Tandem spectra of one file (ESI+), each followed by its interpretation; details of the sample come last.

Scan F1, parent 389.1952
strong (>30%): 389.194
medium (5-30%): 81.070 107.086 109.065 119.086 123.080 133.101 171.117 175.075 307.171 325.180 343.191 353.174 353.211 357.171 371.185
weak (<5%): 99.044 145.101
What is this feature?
Neutral losses: H2O to 371.185, 2 H2O to 353.174, CH2O2 + H2O to 325.180. Formula candidates: C22H29O6+ (score 0.82, explains 72%). Assuming C22H29O6+: peaks explained: 371.185 C22H27O5+, 343.191 C21H27O4+, 325.180 C21H25O3+, 175.075 C11H11O2+, 171.117 C13H15+, 145.101 C11H13+, 133.101 C10H13+, 119.086 C9H11+, 109.065 C7H9O+, 107.086 C8H11+, 99.044 C5H7O2+, 81.070 C6H9+. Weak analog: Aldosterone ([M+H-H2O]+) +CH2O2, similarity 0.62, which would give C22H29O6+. Observed at 8.0 min.

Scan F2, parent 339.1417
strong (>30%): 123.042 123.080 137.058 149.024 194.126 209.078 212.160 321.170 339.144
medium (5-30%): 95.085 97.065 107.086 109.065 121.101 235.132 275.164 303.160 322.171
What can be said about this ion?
C15H24NaO7+; most likely C15H24O7 as [M+Na]+. No structure assigned. Observed at 8.0 min.
Assigned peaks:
95.085 C7H11+
97.065 C6H9O+
107.086 C8H11+
109.065 C7H9O+
121.101 C9H13+
123.042 C5H8NaO2+
137.058 C6H10NaO2+
149.024 C8H5O3+ loss of C7H19NaO4
209.078 C9H14NaO4+ loss of C6H10O3
339.144 C15H24NaO7+ precursor

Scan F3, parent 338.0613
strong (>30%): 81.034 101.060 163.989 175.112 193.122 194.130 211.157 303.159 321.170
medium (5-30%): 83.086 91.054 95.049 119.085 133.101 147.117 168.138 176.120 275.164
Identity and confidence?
By mass alone: 133.101 C10H13+, 119.085 C9H11+, 101.060 C5H9O2+, 95.049 C6H7O+, 91.054 C7H7+, 83.086 C6H11+, 81.034 C5H5O+. Often a marker: 91.054 (benzyl or tropylium); isomers are possible. Observed at 8.0 min.

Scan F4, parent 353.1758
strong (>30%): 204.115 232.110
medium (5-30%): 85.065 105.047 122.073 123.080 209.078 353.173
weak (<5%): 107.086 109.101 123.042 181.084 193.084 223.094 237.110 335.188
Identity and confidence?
C16H31Cl2N2O2+; most likely C16H30Cl2N2O2 as [M+H]+. No structure assigned. Observed at 8.0 min.
Ranked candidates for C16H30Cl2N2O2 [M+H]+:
O=C(CCCCC(=O)NCCCCCCl)NCCCCCCl (in silico) 14%
not listed 86%
Assigned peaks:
85.065 C5H9O+
105.047 C5H10Cl+
122.073 C5H13ClN+
204.115 C10H19ClNO+ loss of C6H12ClNO
232.110 C11H19ClNO2+ loss of C5H12ClN
353.173 C16H31Cl2N2O2+ precursor

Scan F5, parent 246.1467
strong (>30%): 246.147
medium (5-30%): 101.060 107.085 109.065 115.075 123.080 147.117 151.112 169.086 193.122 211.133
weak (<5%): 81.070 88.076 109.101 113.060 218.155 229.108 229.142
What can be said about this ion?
Tentative composition C13H21NNaO2+. Observed at 8.0 min.
Assigned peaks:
81.070 C6H9+ loss of C7H12NNaO2
88.076 C4H10NO+ loss of C9H11NaO
101.060 C5H9O2+ loss of C8H12NNa
107.085 C8H11+ loss of C5H10NNaO2
109.065 C7H9O+ loss of C6H12NNaO
109.101 C8H13+ loss of C5H8NNaO2
113.060 C6H9O2+ loss of C7H12NNa
115.075 C6H11O2+ loss of C7H10NNa
147.117 C11H15+ loss of C2H6NNaO2
151.112 C10H15O+ loss of C3H6NNaO
193.122 C12H17O2+ loss of CH4NNa
246.147 C13H21NNaO2+ precursor

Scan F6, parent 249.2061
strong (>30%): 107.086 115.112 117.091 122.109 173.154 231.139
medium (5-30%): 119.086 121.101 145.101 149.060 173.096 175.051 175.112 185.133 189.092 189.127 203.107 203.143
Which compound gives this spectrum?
C13H29O4+; most likely C13H28O4 as [M+H]+. No structure assigned. Observed at 8.1 min.

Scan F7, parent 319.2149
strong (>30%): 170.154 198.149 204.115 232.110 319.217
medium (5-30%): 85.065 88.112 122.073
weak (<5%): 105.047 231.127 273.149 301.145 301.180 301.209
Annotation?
By mass alone: 170.154 C10H20NO+, 88.112 C5H14N+, 85.065 C5H9O+. Observed at 8.1 min.

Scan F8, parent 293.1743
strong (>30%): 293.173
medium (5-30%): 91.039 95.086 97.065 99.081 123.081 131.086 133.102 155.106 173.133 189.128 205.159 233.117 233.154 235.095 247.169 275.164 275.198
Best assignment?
Neutral losses: H2O to 275.164, CH2O2 to 247.169, C2H4O2 to 233.154. By mass alone: 173.133 C13H17+, 133.102 C10H13+, 131.086 C10H11+, 99.081 C6H11O+, 97.065 C6H9O+, 95.086 C7H11+, 91.039 C3H7O3+. Observed at 8.1 min.

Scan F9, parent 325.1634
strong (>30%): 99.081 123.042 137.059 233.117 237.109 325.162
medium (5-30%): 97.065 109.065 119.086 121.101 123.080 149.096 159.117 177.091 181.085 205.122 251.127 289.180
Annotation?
By mass alone: 159.117 C12H15+, 149.096 C10H13O+, 121.101 C9H13+, 119.086 C9H11+, 109.065 C7H9O+, 99.081 C6H11O+, 97.065 C6H9O+. Observed at 8.1 min.

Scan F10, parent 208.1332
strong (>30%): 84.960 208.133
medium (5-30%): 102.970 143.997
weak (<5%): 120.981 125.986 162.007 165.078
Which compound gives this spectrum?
Tentative composition C12H18NO2+. Observed at 8.1 min.

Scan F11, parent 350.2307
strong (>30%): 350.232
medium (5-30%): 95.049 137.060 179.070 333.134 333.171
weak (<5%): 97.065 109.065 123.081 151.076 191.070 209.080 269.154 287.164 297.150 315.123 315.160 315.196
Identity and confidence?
The ion is C18H33NNaO4+. This ion alone may not settle the call. Observed at 8.1 min.

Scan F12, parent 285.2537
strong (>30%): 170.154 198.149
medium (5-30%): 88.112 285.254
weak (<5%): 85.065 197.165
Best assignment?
Tentatively N,N'-dipentylhexanediamide, CCCCCNC(=O)CCCCC(=O)NCCCCC (C16H32N2O2, [M+H]+). Class: Fatty Acyls. Observed at 8.2 min.
Ranked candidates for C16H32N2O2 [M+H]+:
N,N'-dipentylhexanediamide, CCCCCNC(=O)CCCCC(=O)NCCCCC 59%
N,N'-bis(3-methylbutyl)hexanediamide, CC(C)CCNC(=O)CCCCC(=O)NCCC(C)C 6%
not listed 35%
Assigned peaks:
88.112 C5H14N+ loss of C11H19NO2
170.154 C10H20NO+ loss of C6H13NO
197.165 C11H21N2O+ loss of C5H12O
198.149 C11H20NO2+ loss of C5H13N
285.254 C16H33N2O2+ precursor

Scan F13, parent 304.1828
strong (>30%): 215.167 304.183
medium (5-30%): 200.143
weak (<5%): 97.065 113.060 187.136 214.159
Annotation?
Formula candidates: C19H27ClN+ (score 0.19, explains 62%). Observed at 8.2 min.

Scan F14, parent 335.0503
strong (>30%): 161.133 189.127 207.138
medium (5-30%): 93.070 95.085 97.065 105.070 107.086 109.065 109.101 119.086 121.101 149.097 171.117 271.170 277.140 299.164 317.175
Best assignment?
By mass alone: 121.101 C9H13+, 119.086 C9H11+, 109.101 C8H13+, 109.065 C7H9O+, 107.086 C8H11+, 105.070 C8H9+, 97.065 C6H9O+, 95.085 C7H11+, 93.070 C7H9+. Observed at 8.2 min.

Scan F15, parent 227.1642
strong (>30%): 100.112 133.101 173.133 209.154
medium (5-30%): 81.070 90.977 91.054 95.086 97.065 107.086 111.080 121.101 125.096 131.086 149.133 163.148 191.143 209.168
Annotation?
C13H23O3+; most likely C13H22O3 as [M+H]+. No structure assigned. Observed at 8.2 min.
Assigned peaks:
81.070 C6H9+ loss of C7H14O3
91.054 C7H7+ loss of C6H16O3
95.086 C7H11+ loss of C6H12O3
97.065 C6H9O+ loss of C7H14O2
107.086 C8H11+ loss of C5H12O3
111.080 C7H11O+ loss of C6H12O2
121.101 C9H13+ loss of C4H10O3
125.096 C8H13O+ loss of C5H10O2
131.086 C10H11+ loss of C3H12O3
133.101 C10H13+ loss of C3H10O3
149.133 C11H17+ loss of C2H6O3
163.148 C12H19+ loss of CH2O2 + H2O
173.133 C13H17+ loss of 3 H2O
191.143 C13H19O+ loss of 2 H2O
209.154 C13H21O2+ loss of H2O

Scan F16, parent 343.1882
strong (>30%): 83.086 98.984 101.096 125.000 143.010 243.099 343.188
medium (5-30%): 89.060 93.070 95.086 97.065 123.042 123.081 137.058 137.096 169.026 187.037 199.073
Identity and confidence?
Tentatively bis(2-butoxyethyl) 2-hydroxyethyl phosphate, CCCCOCCOP(=O)(OCCO)OCCOCCCC (C14H31O7P, [M+H]+). Class: Organic phosphoric acids and derivatives. Observed at 8.2 min.
Ranked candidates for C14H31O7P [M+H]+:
bis(2-butoxyethyl) 2-hydroxyethyl phosphate, CCCCOCCOP(=O)(OCCO)OCCOCCCC 61%
CCCCOCCOCCOP(=O)(O)OCCOCCCC (in silico) 5%
not listed 34%
Assigned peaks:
83.086 C6H11+
89.060 C4H9O2+
93.070 C7H9+
95.086 C7H11+
97.065 C6H9O+
98.984 H4O4P+
101.096 C6H13O+
125.000 C2H6O4P+
137.096 C9H13O+
143.010 C2H8O5P+
169.026 C4H10O5P+ loss of C10H22O2
187.037 C4H12O6P+ loss of C10H20O
199.073 C6H16O5P+ loss of C8H16O2
243.099 C8H20O6P+ loss of C6H12O
343.188 C14H32O7P+ precursor

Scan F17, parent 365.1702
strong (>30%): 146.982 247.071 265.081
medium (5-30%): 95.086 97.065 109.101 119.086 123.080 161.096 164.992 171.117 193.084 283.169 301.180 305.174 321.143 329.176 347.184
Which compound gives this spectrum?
By mass alone: 171.117 C13H15+, 119.086 C9H11+, 109.101 C8H13+, 97.065 C6H9O+, 95.086 C7H11+. Formula candidates: C14H31NaO7P+ (score 0.27, explains 70%). Observed at 8.2 min.

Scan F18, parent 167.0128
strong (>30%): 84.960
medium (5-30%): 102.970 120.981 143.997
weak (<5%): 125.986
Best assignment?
Likely inorganic or metal-containing ion. Observed at 8.3 min.

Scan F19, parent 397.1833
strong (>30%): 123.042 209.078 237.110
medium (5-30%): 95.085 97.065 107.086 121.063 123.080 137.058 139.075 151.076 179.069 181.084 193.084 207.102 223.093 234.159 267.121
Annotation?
C18H30NaO8+; most likely C18H30O8 as [M+Na]+. No structure assigned. Observed at 8.3 min.
Assigned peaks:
95.085 C7H11+
97.065 C6H9O+
107.086 C8H11+
121.063 C6H10NaO+
123.042 C5H8NaO2+
137.058 C6H10NaO2+
139.075 C8H11O2+
151.076 C9H11O2+
179.069 C8H12NaO3+
181.084 C8H14NaO3+
193.084 C9H14NaO3+
207.102 C12H15O3+ loss of C6H15NaO5
209.078 C9H14NaO4+ loss of C9H16O4
237.110 C11H18NaO4+ loss of C7H12O4
267.121 C12H20NaO5+ loss of C6H10O3

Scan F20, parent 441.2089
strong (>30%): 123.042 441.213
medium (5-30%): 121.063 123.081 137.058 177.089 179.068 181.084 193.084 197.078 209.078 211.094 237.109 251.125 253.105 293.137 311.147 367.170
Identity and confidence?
No annotation. Observed at 8.3 min.

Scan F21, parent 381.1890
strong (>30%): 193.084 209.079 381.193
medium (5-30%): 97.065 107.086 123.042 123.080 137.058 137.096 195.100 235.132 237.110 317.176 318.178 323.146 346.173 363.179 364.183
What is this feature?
Neutral losses: H2O to 363.179, C6H10O4 to 235.132. By mass alone: 137.096 C9H13O+, 107.086 C8H11+, 97.065 C6H9O+. Formula candidates: C18H30NaO7+ (score 0.15, explains 60%). Observed at 8.3 min.

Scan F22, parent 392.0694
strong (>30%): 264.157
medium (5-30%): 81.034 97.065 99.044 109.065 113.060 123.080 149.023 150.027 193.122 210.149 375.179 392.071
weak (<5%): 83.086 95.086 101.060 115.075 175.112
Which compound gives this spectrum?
By mass alone: 113.060 C6H9O2+, 109.065 C7H9O+, 99.044 C5H7O2+, 97.065 C6H9O+, 81.034 C5H5O+. Observed at 8.3 min.

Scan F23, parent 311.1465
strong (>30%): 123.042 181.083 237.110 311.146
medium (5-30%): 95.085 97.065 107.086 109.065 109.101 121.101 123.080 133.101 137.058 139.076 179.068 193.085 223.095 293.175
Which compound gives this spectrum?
Tentative composition C14H24NaO6+. Observed at 8.3 min.
Assigned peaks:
95.085 C7H11+
97.065 C6H9O+
107.086 C8H11+
109.065 C7H9O+
109.101 C8H13+
121.101 C9H13+ loss of C5H11NaO6
123.042 C5H8NaO2+ loss of C9H16O4
133.101 C10H13+ loss of C4H11NaO6
137.058 C6H10NaO2+ loss of C8H14O4
139.076 C8H11O2+ loss of C6H13NaO4
179.068 C8H12NaO3+ loss of C6H12O3
181.083 C8H14NaO3+ loss of C6H10O3
193.085 C9H14NaO3+ loss of C5H10O3
223.095 C10H16NaO4+ loss of C4H8O2
237.110 C11H18NaO4+ loss of C3H6O2
311.146 C14H24NaO6+ precursor

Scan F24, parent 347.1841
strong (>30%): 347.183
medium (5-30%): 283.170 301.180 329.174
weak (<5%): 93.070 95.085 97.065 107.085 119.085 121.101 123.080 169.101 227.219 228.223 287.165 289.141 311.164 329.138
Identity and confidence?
Neutral losses: H2O to 329.174, 2 H2O to 311.164, CH2O2 to 301.180. By mass alone: 119.085 C9H11+, 107.085 C8H11+, 97.065 C6H9O+, 95.085 C7H11+, 93.070 C7H9+. Observed at 8.3 min.

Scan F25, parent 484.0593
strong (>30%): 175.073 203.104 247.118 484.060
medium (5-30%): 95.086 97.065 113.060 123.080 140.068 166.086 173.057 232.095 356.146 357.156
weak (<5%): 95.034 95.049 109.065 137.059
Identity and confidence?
By mass alone: 166.086 C9H12NO2+, 113.060 C6H9O2+, 97.065 C6H9O+, 95.086 C7H11+. Observed at 8.4 min.

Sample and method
Source given for the study: environmental samples
Mass spectrometer: Q Exactive
Material: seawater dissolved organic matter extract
Setting: dark incubation experiment
Extract: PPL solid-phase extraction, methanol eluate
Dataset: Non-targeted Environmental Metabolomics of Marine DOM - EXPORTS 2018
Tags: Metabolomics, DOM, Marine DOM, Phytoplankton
